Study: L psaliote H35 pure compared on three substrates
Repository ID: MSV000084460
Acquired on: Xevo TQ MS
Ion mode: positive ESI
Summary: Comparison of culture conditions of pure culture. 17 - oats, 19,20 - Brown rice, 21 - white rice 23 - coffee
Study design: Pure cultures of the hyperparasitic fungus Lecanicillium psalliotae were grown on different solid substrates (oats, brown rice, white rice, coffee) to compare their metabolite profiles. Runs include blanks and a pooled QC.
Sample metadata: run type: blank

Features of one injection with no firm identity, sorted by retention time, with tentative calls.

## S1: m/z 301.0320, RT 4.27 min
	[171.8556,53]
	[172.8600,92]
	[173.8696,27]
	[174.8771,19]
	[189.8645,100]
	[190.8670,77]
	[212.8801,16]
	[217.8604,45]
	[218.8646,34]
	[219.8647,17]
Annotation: Likely inorganic or metal-containing ion.

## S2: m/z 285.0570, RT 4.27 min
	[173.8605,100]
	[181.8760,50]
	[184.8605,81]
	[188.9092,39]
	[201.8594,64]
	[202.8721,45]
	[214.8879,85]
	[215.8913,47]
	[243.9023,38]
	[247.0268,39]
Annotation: Likely inorganic or metal-containing ion.

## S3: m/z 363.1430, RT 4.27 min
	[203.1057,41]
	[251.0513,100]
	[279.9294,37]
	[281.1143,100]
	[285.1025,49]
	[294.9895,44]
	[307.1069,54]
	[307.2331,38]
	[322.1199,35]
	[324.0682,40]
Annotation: No confident formula. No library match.

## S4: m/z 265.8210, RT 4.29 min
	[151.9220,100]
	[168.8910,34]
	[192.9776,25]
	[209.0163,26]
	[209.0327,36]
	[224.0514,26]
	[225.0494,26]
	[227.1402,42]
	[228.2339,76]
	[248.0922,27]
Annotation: No confident formula. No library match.

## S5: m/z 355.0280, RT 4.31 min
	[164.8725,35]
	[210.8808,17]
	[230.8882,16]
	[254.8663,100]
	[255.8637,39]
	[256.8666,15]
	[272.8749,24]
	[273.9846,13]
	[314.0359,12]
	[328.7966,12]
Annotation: Likely inorganic or metal-containing ion.

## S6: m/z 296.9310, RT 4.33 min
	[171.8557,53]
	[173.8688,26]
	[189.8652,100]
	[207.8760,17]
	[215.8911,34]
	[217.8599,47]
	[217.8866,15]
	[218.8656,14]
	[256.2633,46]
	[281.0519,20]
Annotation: Likely inorganic or metal-containing ion.

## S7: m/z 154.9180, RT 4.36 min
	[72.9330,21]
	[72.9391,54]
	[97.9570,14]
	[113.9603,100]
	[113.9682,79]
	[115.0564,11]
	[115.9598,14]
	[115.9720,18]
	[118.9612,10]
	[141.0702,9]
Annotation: Likely inorganic or metal-containing ion.

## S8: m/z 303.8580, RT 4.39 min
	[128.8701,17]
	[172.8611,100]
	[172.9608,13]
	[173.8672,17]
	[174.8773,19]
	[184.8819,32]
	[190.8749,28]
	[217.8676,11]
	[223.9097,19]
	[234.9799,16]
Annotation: Likely inorganic or metal-containing ion.

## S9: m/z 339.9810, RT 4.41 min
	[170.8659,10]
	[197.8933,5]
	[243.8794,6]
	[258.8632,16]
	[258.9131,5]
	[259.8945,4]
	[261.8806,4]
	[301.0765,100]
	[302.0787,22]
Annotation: Likely inorganic or metal-containing ion.

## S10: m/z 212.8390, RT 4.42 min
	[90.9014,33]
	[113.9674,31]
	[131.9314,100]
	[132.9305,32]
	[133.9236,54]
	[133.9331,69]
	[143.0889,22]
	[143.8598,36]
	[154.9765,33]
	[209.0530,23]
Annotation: Likely inorganic or metal-containing ion.

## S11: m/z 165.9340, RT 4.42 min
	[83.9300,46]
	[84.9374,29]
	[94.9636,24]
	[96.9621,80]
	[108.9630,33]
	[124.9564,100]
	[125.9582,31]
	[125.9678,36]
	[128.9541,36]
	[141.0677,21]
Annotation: Likely inorganic or metal-containing ion.

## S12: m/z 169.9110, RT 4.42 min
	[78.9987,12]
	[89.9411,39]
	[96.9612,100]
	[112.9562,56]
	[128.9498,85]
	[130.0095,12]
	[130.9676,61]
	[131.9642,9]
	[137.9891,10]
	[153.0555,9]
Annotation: Likely inorganic or metal-containing ion.

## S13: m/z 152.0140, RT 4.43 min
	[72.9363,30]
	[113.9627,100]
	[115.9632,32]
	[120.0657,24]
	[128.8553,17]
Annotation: Likely inorganic or metal-containing ion.

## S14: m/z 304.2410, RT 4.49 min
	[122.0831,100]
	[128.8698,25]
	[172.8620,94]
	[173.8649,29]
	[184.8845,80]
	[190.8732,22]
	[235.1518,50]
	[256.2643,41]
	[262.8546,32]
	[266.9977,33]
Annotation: No confident formula. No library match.

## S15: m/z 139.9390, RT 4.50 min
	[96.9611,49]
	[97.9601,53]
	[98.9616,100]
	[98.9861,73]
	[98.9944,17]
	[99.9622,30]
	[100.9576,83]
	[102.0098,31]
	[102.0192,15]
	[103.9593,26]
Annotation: Likely inorganic or metal-containing ion.
